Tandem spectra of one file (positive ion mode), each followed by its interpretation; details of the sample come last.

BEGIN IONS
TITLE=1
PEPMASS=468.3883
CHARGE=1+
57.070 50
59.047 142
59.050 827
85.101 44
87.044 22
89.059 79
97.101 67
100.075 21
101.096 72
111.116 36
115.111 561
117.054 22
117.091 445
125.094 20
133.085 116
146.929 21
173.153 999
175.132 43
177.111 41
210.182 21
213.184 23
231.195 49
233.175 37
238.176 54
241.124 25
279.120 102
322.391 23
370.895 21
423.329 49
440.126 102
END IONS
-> Fragments with one fitting formula: 173.153 C10H21O2+, 133.085 C6H13O3+, 117.091 C6H13O2+, 115.111 C7H15O+, 101.096 C6H13O+, 97.101 C7H13+, 89.059 C4H9O2+. No confident formula. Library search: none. It comes off at 553 s.

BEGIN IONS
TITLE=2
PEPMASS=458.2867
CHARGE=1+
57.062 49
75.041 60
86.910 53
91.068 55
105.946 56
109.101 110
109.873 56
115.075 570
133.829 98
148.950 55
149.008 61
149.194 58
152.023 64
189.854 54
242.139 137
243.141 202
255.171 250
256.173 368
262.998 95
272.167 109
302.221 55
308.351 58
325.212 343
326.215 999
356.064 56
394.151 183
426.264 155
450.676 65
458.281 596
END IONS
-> Fragments with one fitting formula: 115.075 C6H11O2+, 109.101 C8H13+. No confident formula. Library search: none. It comes off at 554 s.

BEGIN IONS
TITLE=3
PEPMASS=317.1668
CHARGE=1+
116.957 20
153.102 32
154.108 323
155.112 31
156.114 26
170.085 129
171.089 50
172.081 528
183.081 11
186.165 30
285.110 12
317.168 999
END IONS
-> Fragments with one fitting formula: 154.108 C6H12N5+, 153.102 C8H13N2O+. No confident formula. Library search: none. It comes off at 557 s.

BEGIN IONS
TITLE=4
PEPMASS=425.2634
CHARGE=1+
115.075 108 C6H11O2+
211.144 27 C11H19N2O2+
239.139 306 C12H19N2O3+ (C10H18O3 lost)
240.142 35
242.138 406 C12H20NO4+ (C10H17NO2 lost)
243.141 43
257.149 25 C12H21N2O4+ (C10H16O2 lost)
355.222 337 C18H31N2O5+ (C4H6O lost)
356.225 58
397.269 19 C21H37N2O5+ (CO lost)
425.264 999 C22H37N2O6+ precursor
END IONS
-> Best ion formula, uncertain: C22H37N2O6+. (p = 0.62). It comes off at 568 s.

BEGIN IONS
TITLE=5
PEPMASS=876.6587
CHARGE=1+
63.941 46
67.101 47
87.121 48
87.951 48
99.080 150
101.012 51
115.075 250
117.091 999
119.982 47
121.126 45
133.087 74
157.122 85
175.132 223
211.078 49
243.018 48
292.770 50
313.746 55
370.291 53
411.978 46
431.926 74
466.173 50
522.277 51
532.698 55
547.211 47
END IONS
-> Fragments with one fitting formula: 157.122 C9H17O2+, 117.091 C6H13O2+, 115.075 C6H11O2+, 99.080 C6H11O+. No confident formula. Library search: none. It comes off at 579 s.

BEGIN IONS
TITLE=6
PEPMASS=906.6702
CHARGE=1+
59.049 117 C3H7O+
81.069 21
87.044 53 C4H7O2+
99.080 86 C6H11O+
101.095 30
115.075 166 C6H11O2+
117.091 999 C6H13O2+
135.101 39
157.121 29
175.132 276 C9H19O3+
233.174 49 C12H25O4+
END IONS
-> [M+NH4]+ of C45H92O16, probably CC(O)COC(C)COC(C)COC(C)COC(C)COC(C)COC(C)COC(C)COC(C)COC(C)COC(C)COC(C)COC(C)COC(C)COC(C)CO. (p = 0.75). It comes off at 590 s.
Chance of each structure for C45H92O16 [M+NH4]+: CC(O)COC(C)COC(C)COC(C)COC(C)COC(C)COC(C)COC(C)COC(C)COC(C)COC(C)COC(C)COC(C)COC(C)COC(C)CO, p=75% | none of these, p=25%

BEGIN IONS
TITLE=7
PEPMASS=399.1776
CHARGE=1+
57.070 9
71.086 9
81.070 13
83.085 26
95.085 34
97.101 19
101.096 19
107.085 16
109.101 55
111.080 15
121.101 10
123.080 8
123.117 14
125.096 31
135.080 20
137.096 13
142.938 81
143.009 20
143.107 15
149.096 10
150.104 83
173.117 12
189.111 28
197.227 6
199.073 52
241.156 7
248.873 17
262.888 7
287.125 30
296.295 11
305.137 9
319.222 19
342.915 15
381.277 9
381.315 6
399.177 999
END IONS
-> Precursor loses SO3 to 319.222. Fragments with one fitting formula: 173.117 C9H17O3+, 149.096 C10H13O+, 143.107 C8H15O2+, 137.096 C9H13O+, 135.080 C9H11O+, 125.096 C8H13O+, 123.080 C8H11O+, 121.101 C9H13+, 111.080 C7H11O+, 109.101 C8H13+, 107.085 C8H11+, 101.096 C6H13O+, 97.101 C7H13+, 95.085 C7H11+, 83.085 C6H11+, 81.070 C6H9+. No confident formula. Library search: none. It comes off at 599 s.

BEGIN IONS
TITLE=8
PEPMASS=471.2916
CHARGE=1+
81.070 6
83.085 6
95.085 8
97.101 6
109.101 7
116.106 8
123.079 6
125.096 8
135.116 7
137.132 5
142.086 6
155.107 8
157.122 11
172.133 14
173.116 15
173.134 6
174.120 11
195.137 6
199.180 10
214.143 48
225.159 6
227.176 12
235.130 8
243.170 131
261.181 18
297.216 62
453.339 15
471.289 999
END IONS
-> Fragments with one fitting formula: 173.116 C9H17O3+, 172.133 C9H18NO2+, 157.122 C9H17O2+, 155.107 C9H15O2+, 125.096 C8H13O+, 116.106 C6H14NO+, 109.101 C8H13+, 95.085 C7H11+. No confident formula. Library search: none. It comes off at 612 s.

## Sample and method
Source given for the study: environmental samples
Mass spectrometer: LTQ Orbitrap Elite
Sample metadata: method: LC-MS/MS positive mode, LTQ Orbitrap Elite; latitude and longitude as deposited: 32.87 N, 117.25 W; setting: coastal air; material: aerosol
Project: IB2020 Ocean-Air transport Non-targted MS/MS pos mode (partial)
